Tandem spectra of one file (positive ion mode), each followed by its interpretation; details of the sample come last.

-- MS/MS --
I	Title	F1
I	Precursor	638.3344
  pic 215.1431 intensité 0.03
  pic 223.0518 intensité 0.07
  pic 271.2061 intensité 0.07 "C19H27O+"
  pic 279.1147 intensité 0.09
  pic 335.1776 intensité 0.11
  pic 397.0596 intensité 0.03
  pic 453.1225 intensité 0.14 "C21H27O7P2+"
  pic 509.1836 intensité 0.36 "C25H35O7P2+"
  pic 565.2465 intensité 0.37 "C29H43O7P2+ (C4H11N lost)"
  pic 621.3076 intensité 1.00 "C33H51O7P2+ (NH3 lost)"
  pic 638.3339 intensité 0.14 "C33H54NO7P2+ (precursor)"
Call: Tentative composition C33H54NO7P2+. RT = 4.6 min.
Chance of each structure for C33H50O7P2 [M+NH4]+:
- 38% CC(C)(C)c1ccc(OP2OCC3(CO2)COP(=O)(Oc2ccc(C(C)(C)C)cc2C(C)(C)C)OC3)c(C(C)(C)C)c1
- 62% other

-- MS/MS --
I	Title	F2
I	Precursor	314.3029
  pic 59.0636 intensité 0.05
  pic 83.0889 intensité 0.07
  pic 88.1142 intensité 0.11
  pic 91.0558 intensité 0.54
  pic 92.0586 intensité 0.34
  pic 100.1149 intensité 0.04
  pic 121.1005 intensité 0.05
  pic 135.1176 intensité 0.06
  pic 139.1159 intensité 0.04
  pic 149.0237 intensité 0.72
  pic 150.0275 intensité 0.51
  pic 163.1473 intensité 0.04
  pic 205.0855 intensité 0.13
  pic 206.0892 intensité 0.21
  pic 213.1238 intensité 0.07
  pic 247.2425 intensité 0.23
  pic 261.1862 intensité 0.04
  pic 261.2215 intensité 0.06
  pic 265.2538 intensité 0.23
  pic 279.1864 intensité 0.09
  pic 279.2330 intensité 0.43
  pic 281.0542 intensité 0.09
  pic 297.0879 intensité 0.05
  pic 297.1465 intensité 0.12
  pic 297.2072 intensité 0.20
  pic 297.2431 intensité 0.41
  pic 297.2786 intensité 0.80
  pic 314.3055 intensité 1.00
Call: Composition C19H40NO2+; not identified further. RT = 4.8 min

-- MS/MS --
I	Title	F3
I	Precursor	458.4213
  pic 57.0723 intensité 0.01
  pic 59.0646 intensité 0.01
  pic 88.0691 intensité 0.01
  pic 88.1158 intensité 0.01
  pic 91.0569 intensité 0.01
  pic 156.1405 intensité 0.01
  pic 174.1470 intensité 0.01
  pic 325.3124 intensité 0.13 "C21H41O2+"
  pic 399.2555 intensité 0.02
  pic 458.4209 intensité 1.00 "C27H56NO4+ (precursor)"
Call: Composition C27H56NO4+; not identified further. This scan alone may not settle the call. RT = 4.9 min

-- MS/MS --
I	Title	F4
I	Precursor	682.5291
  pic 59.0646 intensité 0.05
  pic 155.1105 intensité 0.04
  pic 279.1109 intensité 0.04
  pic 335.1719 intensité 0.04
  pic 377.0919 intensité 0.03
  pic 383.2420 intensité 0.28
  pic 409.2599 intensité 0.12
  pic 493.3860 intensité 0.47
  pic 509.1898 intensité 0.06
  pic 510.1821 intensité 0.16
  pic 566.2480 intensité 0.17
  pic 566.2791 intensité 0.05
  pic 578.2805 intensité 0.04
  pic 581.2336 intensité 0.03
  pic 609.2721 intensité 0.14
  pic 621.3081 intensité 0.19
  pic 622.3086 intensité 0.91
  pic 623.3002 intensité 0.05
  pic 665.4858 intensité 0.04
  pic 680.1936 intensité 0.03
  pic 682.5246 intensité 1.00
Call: Composition C39H72NO8+; not identified further. RT = 4.9 min

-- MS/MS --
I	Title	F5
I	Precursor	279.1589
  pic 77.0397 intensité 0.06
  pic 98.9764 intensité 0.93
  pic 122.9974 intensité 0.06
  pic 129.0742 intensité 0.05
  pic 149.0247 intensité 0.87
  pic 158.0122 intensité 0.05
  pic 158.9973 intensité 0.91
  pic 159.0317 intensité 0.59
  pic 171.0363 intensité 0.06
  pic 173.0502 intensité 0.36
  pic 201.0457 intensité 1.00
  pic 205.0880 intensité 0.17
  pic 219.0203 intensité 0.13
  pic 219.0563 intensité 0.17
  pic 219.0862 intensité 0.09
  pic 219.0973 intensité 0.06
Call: Likely calcium adduct ion: CaC10H27N2O4+. RT = 4.9 min

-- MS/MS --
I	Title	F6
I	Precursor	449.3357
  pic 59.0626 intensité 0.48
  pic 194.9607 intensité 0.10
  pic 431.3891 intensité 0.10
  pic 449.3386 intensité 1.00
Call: Tentative composition C29H46NaO2+. This ion alone may not settle the call. RT = 4.9 min

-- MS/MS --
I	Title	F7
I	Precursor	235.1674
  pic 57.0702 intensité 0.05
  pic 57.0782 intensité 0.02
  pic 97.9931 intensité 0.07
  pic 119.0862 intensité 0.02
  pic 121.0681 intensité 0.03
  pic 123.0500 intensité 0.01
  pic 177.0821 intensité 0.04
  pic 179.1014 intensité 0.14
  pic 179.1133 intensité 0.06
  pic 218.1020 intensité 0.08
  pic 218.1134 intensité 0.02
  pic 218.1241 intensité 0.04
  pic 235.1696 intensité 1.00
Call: Tentative composition C15H23O2+. This scan alone may not settle the call. RT = 4.9 min

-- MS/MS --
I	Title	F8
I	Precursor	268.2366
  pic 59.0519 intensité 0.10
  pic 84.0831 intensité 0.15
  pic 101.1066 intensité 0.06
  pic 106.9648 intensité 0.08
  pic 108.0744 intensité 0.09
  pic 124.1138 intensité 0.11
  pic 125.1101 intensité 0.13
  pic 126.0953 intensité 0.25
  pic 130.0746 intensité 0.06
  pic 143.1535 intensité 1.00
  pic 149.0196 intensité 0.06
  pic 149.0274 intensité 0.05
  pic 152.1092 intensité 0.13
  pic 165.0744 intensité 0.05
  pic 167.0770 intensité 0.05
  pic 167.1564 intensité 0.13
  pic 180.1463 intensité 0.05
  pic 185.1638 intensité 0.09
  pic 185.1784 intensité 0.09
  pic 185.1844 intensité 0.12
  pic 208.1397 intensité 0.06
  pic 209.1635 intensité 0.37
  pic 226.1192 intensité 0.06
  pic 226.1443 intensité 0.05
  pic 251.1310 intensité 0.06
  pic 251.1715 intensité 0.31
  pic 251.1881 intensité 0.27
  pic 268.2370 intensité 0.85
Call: Losses from the precursor: C3H9N to 209.1635. Fragments with one fitting formula: 143.1535 C8H19N2+, 101.1066 C5H13N2+. RT = 5.0 min

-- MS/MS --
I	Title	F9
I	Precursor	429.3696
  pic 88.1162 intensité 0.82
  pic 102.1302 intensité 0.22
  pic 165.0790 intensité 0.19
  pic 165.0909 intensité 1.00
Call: Tentative composition C29H49O2+. This scan alone may not settle the call. RT = 5.0 min

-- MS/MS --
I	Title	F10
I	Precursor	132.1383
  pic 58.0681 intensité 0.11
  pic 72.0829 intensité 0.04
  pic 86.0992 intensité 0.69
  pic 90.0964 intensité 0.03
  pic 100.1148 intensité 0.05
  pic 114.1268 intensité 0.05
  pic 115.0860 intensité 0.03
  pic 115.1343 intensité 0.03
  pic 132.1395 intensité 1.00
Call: Composition C7H18NO+; not identified further. This scan alone may not settle the call. RT = 5.0 min

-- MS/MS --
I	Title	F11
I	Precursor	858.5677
  pic 59.0644 intensité 0.05
  pic 695.4897 intensité 0.05
  pic 796.5096 intensité 0.01 "C47H66N5O6+ (C3H10O lost)"
  pic 858.5781 intensité 1.00 "C50H76N5O7+ (precursor)"
Call: Tentative composition C50H76N5O7+. This ion alone may not settle the call. RT = 5.0 min

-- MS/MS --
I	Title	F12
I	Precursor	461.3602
  pic 141.0576 intensité 0.04
  pic 153.0544 intensité 0.21 "C8H9O3+"
  pic 177.0883 intensité 0.04
  pic 183.0593 intensité 0.08
  pic 378.2443 intensité 0.06
  pic 403.2841 intensité 0.06 "C25H39O4+ (C4H10 lost)"
  pic 418.0260 intensité 0.05
  pic 419.2432 intensité 0.14
  pic 419.3513 intensité 1.00 "C27H47O3+ (C2H2O lost)"
  pic 426.3605 intensité 0.05
  pic 461.3575 intensité 0.37
Call: Tentative composition C29H49O4+. This scan alone may not settle the call. RT = 5.0 min.
Chance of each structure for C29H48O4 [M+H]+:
- 14% Lexacalcitol, C=C1C(=CC=C2CCCC3(C)C2CCC3C(C)OCCCC(O)(CC)CC)CC(O)CC1O
- 86% other

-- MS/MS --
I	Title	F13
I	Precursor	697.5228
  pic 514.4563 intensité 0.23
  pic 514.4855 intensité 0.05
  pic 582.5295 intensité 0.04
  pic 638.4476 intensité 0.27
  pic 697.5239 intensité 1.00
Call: Composition C37H75N2NaO6P+; not identified further. RT = 5.1 min

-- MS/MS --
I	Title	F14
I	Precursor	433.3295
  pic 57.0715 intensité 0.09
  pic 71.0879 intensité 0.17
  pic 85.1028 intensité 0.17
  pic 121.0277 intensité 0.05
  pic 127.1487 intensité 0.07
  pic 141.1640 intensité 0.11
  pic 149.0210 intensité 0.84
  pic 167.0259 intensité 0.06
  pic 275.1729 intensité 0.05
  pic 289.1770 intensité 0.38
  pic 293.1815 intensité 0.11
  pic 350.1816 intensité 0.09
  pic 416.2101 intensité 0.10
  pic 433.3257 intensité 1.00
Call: Fragments with one fitting formula: 141.1640 C10H21+, 127.1487 C9H19+. RT = 5.1 min

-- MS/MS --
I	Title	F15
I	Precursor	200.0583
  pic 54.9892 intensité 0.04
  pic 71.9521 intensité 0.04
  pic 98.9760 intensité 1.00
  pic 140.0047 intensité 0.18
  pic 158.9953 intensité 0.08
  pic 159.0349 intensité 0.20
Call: Likely calcium adduct ion: CaC7H14NO3+. RT = 5.1 min

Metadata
Organism: Homo sapiens
This injection: material: white adipose tissue; method: positive ion mode; time: 7 days; dose: 1 uM
Title: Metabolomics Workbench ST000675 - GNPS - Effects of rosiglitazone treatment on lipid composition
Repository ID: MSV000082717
